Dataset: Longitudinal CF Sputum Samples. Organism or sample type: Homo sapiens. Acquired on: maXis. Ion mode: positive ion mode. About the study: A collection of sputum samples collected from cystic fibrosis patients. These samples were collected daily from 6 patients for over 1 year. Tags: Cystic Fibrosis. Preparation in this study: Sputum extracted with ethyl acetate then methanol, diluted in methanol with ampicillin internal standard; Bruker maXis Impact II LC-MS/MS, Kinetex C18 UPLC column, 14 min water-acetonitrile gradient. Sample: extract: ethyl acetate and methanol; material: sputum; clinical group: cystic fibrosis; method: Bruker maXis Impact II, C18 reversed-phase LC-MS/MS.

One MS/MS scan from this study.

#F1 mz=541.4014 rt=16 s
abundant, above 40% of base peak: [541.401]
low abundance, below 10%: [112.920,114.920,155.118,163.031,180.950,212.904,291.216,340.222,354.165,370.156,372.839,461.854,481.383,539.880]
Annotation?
Mass differences fit C2H4O2 to 481.383. Low-mass fragments fit 155.118 C8H15N2O+.
